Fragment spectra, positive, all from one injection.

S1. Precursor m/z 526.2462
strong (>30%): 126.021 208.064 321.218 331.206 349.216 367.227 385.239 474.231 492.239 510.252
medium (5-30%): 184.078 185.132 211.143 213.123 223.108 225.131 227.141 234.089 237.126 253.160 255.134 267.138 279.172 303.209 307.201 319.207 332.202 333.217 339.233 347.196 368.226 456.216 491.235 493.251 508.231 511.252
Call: Best ion formula, uncertain: C26H40NO8S+. Confidence 0.54. RT 209 s.
Peak assignments: 508.231 = C26H38NO7S+ (loss of H2O) | 347.196 = C24H27O2+ | 333.217 = C24H29O+ | 321.218 = C23H29O+ | 307.201 = C22H27O+ | 303.209 = C23H27+ | 279.172 = C20H23O+ | 237.126 = C17H17O+ | 227.141 = C16H19O+ | 208.064 = C7H14NO4S+ | 185.132 = C14H17+ | 126.021 = C2H8NO3S+

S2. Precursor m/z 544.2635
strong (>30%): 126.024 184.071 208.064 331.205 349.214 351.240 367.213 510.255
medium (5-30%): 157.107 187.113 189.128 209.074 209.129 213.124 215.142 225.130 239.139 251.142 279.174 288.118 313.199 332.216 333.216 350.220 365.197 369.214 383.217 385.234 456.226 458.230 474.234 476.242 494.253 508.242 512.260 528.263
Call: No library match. Formula candidates: C26H43NO9P+ (score 0.10, explains 100%). Neutral losses: 2 H2O to 508.242. RT 219 s.

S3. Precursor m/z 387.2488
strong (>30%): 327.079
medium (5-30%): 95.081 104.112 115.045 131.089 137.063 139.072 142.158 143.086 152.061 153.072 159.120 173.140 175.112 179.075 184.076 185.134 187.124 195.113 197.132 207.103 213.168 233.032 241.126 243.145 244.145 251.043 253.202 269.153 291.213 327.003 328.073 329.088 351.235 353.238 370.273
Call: Ion formula C24H35O4+; adduct and structure open. This scan alone may not settle the call. Much of the strong signal is not assigned to this ion. RT 261 s.

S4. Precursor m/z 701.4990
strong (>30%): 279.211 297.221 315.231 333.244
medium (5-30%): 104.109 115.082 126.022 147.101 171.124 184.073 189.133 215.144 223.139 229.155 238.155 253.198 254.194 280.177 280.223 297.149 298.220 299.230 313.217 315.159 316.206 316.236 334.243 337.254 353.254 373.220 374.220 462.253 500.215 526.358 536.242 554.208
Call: Best ion formula, uncertain: C42H69O8+. Confidence 0.52. RT 265 s.
Peak assignments: 353.254 = C17H37O7+ | 333.244 = C21H33O3+ | 315.231 = C21H31O2+ | 315.159 = C19H23O4+ | 313.217 = C21H29O2+ | 297.221 = C21H29O+ | 297.149 = C19H21O3+ | 279.211 = C21H27+ | 253.198 = C19H25+ | 215.144 = C15H19O+ | 147.101 = C7H15O3+

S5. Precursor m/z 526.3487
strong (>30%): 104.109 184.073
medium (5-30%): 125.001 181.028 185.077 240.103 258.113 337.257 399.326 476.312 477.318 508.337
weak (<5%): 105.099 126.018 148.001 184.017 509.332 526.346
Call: Best ion formula, uncertain: C25H53NO8P+. Class: Glycerophospholipids. Confidence 0.54. RT 294 s.
Peak assignments: 526.346 = precursor | 508.337 = C25H51NO7P+ (loss of H2O) | 476.312 = C24H47NO6P+ (loss of CH6O2) | 125.001 = C2H6O4P+

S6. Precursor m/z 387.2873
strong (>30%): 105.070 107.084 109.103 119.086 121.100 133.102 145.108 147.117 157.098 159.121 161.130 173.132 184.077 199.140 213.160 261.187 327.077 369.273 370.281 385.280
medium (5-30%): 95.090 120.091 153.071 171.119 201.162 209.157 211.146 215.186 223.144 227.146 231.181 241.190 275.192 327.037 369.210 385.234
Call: Best ion formula, uncertain: C25H39O3+. RT 315 s.

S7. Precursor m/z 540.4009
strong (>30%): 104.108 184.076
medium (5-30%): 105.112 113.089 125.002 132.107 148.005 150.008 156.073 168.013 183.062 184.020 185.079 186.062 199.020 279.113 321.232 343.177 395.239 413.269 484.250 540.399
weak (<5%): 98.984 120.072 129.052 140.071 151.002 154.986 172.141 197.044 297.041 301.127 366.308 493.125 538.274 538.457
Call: Ion formula C27H59NO7P+; adduct and structure open. RT 382 s.

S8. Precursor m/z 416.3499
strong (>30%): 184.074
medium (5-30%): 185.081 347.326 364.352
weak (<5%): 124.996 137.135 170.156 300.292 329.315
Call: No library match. Formula candidates: C27H46NO2+ (score 0.57, explains 47%). The first would be C27H45NO2 as [M+H]+. Assuming C27H46NO2+: main product ions: 347.326 C24H43O+, 300.292 C18H38NO2+. RT 459 s.

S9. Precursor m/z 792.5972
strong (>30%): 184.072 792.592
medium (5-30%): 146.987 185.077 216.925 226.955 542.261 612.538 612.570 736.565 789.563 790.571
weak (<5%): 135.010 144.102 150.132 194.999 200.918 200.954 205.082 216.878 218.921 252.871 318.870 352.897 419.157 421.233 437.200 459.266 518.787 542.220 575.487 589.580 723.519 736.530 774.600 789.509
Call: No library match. No formula scored well. Neutral losses: C4H8 to 736.530, C6H12O6 to 612.538. RT 540 s.

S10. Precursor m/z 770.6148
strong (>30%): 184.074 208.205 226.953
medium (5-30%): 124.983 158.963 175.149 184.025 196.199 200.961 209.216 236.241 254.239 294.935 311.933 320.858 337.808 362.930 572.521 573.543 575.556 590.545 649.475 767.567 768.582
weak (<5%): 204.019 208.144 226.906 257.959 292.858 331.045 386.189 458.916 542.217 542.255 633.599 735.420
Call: Tentatively the lipid SM 38:4;O2 (C43H81N2O6P, [M+NH4]+). Confidence 0.59. RT 542 s.
Peak assignments: 208.205 = C14H26N+ | 175.149 = C13H19+

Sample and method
Source given for the study: animalia
Mass spectrometer: maXis
Preparation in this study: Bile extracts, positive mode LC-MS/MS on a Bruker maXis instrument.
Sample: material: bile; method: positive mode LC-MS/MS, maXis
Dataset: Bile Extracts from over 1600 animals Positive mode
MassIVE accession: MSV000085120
